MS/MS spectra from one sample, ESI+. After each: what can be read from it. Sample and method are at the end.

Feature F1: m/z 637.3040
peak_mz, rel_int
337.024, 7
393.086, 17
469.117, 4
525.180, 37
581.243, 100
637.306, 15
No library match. Tentative formulas, best first: C29H49O15+, score 0.54; C27H50NaO15+, score 0.32. Top candidate: [M+H]+ of C29H48O15. If C29H49O15+: fragments: 581.243 C25H41O15+, 525.180 C21H33O15+, 469.117 C17H25O15+, 393.086 C11H21O15+, 337.024 C7H13O15+. Mass differences fit C4H8 to 581.243. Elutes at 489 s.

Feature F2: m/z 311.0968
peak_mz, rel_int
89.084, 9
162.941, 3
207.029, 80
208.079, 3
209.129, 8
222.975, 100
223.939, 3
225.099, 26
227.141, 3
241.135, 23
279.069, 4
Reads as siloxane background ion. A better scan would help confirm this. Confidence 0.93. Elutes at 496 s.

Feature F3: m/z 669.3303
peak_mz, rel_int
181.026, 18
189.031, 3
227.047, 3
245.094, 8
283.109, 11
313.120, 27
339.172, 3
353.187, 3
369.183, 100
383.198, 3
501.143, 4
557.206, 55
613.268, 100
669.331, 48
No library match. Tentative formulas, best first: C41H46N2NaO5+, score 0.12. Mass differences fit C4H8 to 613.268. Elutes at 504 s.

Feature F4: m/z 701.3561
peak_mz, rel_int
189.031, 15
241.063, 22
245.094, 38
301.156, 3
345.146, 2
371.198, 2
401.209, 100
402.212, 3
Best ion formula, uncertain: C35H59O10P2+. Confidence 0.75. Elutes at 506 s.
Annotated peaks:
401.209 = C20H34O6P+
245.094 = C11H18O4P+
241.063 = C11H14O4P+
189.031 = C7H10O4P+

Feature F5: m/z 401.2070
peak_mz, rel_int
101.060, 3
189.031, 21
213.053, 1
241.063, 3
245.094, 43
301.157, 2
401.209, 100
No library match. Tentative formulas, best first: C20H34O6P+, score 0.24. By mass alone: 101.060 C5H9O2+. Elutes at 513 s.

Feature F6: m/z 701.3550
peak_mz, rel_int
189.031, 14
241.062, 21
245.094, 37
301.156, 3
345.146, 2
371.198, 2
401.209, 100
Best ion formula, uncertain: C35H59O10P2+. Confidence 0.75. Elutes at 515 s.
Annotated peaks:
401.209 = C20H34O6P+
245.094 = C11H18O4P+
241.062 = C11H14O4P+
189.031 = C7H10O4P+

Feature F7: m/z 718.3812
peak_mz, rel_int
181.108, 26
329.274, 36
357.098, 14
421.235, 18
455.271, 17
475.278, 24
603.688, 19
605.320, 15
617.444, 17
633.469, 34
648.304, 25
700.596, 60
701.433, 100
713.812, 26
Best ion formula, uncertain: C35H62NO10P2+. Another ion of the same compound would help confirm this. Some main peaks are unassigned, so the spectrum may be mixed. Elutes at 520 s.

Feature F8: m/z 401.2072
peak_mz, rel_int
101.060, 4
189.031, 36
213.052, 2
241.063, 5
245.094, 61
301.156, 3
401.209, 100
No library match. Tentative formulas, best first: C20H34O6P+, score 0.39. By mass alone: 101.060 C5H9O2+. Elutes at 523 s.

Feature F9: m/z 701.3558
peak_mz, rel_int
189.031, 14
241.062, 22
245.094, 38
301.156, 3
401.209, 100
Best ion formula, uncertain: C35H59O10P2+. Confidence 0.75. Elutes at 524 s.
Annotated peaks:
401.209 = C20H34O6P+
245.094 = C11H18O4P+
241.062 = C11H14O4P+
189.031 = C7H10O4P+

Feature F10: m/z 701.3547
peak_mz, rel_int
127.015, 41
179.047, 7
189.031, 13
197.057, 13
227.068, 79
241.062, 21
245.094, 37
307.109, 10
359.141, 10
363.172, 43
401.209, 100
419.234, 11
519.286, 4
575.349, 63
Best ion formula, uncertain: C35H59O10P2+. Confidence 0.56. Elutes at 534 s.
Annotated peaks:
575.349 = C33H52O6P+
419.234 = C24H36O4P+
401.209 = C20H34O6P+
363.172 = C20H28O4P+
359.141 = C20H24O4P+
307.109 = C16H20O4P+
245.094 = C11H18O4P+
241.062 = C11H14O4P+
227.068 = C7H16O6P+
197.057 = C6H14O5P+
189.031 = C7H10O4P+
179.047 = C6H12O4P+
127.015 = C2H8O4P+

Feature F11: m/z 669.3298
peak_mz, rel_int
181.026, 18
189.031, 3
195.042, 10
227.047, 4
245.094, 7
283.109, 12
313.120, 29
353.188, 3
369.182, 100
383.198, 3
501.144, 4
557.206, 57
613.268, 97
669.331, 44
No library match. Tentative formulas, best first: C34H55O9P2+, score 0.20. Mass differences fit C4H8 to 613.268. Elutes at 545 s.

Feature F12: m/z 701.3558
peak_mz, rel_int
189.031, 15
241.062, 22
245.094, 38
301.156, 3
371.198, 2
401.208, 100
Best ion formula, uncertain: C35H59O10P2+. Confidence 0.75. Elutes at 550 s.
Annotated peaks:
401.208 = C20H34O6P+
245.094 = C11H18O4P+
241.062 = C11H14O4P+
189.031 = C7H10O4P+

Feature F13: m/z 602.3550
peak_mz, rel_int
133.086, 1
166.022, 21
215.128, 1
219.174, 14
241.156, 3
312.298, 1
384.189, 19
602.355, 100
[M+Na]+ of C34H49N3O5, probably Cn1c(=O)n(Cc2cc(C(C)(C)C)c(O)c(C(C)(C)C)c2)c(=O)n(Cc2cc(C(C)(C)C)c(O)c(C(C)(C)C)c2)c1=O. Class: Benzene and substituted derivatives. Confidence 0.77. Elutes at 551 s.
Candidates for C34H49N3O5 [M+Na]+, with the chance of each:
Cn1c(=O)n(Cc2cc(C(C)(C)C)c(O)c(C(C)(C)C)c2)c(=O)n(Cc2cc(C(C)(C)C)c(O)c(C(C)(C)C)c2)c1=O, p=0.77
something else, p=0.23
Annotated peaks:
602.355 = C34H49N3NaO5+ precursor
384.189 = C19H27N3NaO4+
241.156 = C15H22NaO+
219.174 = C15H23O+ (*Cc1cc(C(C)(C)C)c(O)c(C(C)(C)C)c1)
166.022 = C4H5N3NaO3+

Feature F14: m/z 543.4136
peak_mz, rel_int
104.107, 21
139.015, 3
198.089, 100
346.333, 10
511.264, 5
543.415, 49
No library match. Tentative formulas, best first: C33H55N2O4+, score 0.18. By mass alone: 104.107 C5H14NO+. Often a marker: 104.107 (choline); isomers are possible. Elutes at 557 s.

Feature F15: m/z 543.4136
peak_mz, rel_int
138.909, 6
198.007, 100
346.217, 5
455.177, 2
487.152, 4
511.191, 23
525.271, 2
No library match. Tentative formulas, best first: C33H55N2O4+, score 0.09. Elutes at 558 s.

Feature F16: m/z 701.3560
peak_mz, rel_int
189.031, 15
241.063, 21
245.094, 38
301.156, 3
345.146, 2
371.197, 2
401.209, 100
Best ion formula, uncertain: C35H59O10P2+. Confidence 0.75. Elutes at 560 s.
Annotated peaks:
401.209 = C20H34O6P+
245.094 = C11H18O4P+
241.063 = C11H14O4P+
189.031 = C7H10O4P+

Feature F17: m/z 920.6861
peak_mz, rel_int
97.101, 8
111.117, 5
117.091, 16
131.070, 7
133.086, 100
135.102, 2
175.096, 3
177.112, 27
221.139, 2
Likely formula C46H94O16 ([M+NH4]+, ion C46H98NO16+). Confidence 0.81. Elutes at 567 s.
Candidates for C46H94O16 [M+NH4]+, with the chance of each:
CCCCCCCCCCCCCCCCOCCOCCOCCOCCOCCOCCOCCOCCOCCOCCOCCOCCOCCOCCOCCO, p=0.45
something else, p=0.55
Annotated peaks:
177.112 = C8H17O4+
133.086 = C6H13O3+
131.070 = C6H11O3+
117.091 = C6H13O2+
111.117 = C8H15+
97.101 = C7H13+

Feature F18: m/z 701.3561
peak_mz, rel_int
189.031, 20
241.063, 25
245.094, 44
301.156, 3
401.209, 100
Best ion formula, uncertain: C35H59O10P2+. Confidence 0.75. Elutes at 569 s.
Annotated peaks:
401.209 = C20H34O6P+
245.094 = C11H18O4P+
241.063 = C11H14O4P+
189.031 = C7H10O4P+

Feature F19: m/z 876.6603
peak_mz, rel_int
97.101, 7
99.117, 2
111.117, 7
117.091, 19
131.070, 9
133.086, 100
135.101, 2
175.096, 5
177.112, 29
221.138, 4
Likely formula C44H90O15 ([M+NH4]+, ion C44H94NO15+). Class: Organooxygen compounds. Confidence 0.84. Elutes at 575 s.
Candidates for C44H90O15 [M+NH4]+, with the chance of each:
CCCCCCCCCCCCCCCCOCCOCCOCCOCCOCCOCCOCCOCCOCCOCCOCCOCCOCCOCCO, p=0.48
something else, p=0.52
Annotated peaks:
177.112 = C8H17O4+
175.096 = C8H15O4+
133.086 = C6H13O3+
131.070 = C6H11O3+
117.091 = C6H13O2+
111.117 = C8H15+
97.101 = C7H13+

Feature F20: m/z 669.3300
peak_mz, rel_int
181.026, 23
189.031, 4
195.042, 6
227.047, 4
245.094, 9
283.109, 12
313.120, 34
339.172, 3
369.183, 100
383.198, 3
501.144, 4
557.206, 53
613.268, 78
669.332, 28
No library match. Tentative formulas, best first: C34H55O9P2+, score 0.18; C41H46N2NaO5+, score 0.14. Mass differences fit C4H8 to 613.268. Elutes at 576 s.

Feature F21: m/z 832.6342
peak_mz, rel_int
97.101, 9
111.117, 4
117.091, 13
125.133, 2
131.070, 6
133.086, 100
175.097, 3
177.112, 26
[M+NH4]+ of C42H86O14; a weak lead is CCCCCCCCCCCCCCCCOCCOCCOCCOCCOCCOCCOCCOCCOCCOCCOCCOCCOCCO or something close to it. Class: Organooxygen compounds. Confidence 0.56. Elutes at 580 s.
Candidates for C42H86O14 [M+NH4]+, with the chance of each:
CCCCCCCCCCCCCCCCOCCOCCOCCOCCOCCOCCOCCOCCOCCOCCOCCOCCOCCO, p=0.56
something else, p=0.44
Annotated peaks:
177.112 = C8H17O4+
133.086 = C6H13O3+
131.070 = C6H11O3+
117.091 = C6H13O2+
111.117 = C8H15+
97.101 = C7H13+

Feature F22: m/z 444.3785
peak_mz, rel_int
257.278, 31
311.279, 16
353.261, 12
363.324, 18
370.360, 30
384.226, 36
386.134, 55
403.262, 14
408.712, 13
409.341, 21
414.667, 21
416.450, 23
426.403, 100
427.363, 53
Best ion formula, uncertain: C24H50N3O4+. A better scan would help confirm this. Some main peaks are unassigned, so the spectrum may be mixed. Elutes at 583 s.

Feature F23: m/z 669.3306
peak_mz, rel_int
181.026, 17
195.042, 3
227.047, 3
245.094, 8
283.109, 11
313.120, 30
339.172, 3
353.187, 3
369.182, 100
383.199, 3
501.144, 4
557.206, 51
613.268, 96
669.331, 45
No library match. Tentative formulas, best first: C34H55O9P2+, score 0.18. Mass differences fit C4H8 to 613.268. Elutes at 587 s.

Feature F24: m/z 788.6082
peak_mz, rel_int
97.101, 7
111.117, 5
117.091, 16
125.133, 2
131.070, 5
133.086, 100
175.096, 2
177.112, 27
[M+NH4]+ of C40H82O13; a weak lead is CCCCCCCCCCCCCCCCOCCOCCOCCOCCOCCOCCOCCOCCOCCOCCOCCOCCO or something close to it. Class: Organooxygen compounds. Confidence 0.58. Elutes at 589 s.
Candidates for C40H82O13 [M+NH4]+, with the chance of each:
CCCCCCCCCCCCCCCCOCCOCCOCCOCCOCCOCCOCCOCCOCCOCCOCCOCCO, p=0.58
CCCCCCCCC(CCCCCC)COCCOCCOCCOCCOCCOCCOCCOCCOCCOCCOCCOCCO, p=0.04
something else, p=0.38
Annotated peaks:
177.112 = C8H17O4+
133.086 = C6H13O3+
131.070 = C6H11O3+
117.091 = C6H13O2+
111.117 = C8H15+
97.101 = C7H13+

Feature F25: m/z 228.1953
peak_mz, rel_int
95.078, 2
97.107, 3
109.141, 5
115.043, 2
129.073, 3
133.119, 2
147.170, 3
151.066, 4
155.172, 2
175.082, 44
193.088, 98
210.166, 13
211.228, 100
Best ion formula, uncertain: C13H26NO2+. Some main peaks are unassigned, so the spectrum may be mixed. Elutes at 593 s.

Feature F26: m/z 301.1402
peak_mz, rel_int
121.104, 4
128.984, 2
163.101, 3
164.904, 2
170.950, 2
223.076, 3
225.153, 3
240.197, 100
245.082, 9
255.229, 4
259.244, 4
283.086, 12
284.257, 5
The ion is C16H22NaO4+. Another ion of the same compound would help confirm this. Elutes at 595 s.

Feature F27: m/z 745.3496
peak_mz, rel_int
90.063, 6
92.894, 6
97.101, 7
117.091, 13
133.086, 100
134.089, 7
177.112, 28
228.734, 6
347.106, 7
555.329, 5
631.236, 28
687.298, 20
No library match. No formula scored well. By mass alone: 133.086 C6H13O3+, 117.091 C6H13O2+, 97.101 C7H13+. Often a marker: 133.086 (polyethylene glycol unit); isomers are possible. Elutes at 598 s.

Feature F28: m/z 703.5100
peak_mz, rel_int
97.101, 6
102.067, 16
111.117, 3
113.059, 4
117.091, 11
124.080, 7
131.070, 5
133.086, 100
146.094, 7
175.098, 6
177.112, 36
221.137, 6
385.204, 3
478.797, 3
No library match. No formula scored well. By mass alone: 133.086 C6H13O3+, 117.091 C6H13O2+, 97.101 C7H13+. Often a marker: 133.086 (polyethylene glycol unit); isomers are possible. Elutes at 605 s.

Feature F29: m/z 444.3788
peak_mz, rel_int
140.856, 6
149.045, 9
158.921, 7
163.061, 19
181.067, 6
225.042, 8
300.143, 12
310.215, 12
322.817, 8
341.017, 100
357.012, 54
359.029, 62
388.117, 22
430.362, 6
Reads as siloxane background ion. Confidence 0.95. Elutes at 613 s.

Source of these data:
Instrument: LTQ Velos ETD
Method: LC-MS/MS lipidomics, positive mode
Run type: pooled QC
Study: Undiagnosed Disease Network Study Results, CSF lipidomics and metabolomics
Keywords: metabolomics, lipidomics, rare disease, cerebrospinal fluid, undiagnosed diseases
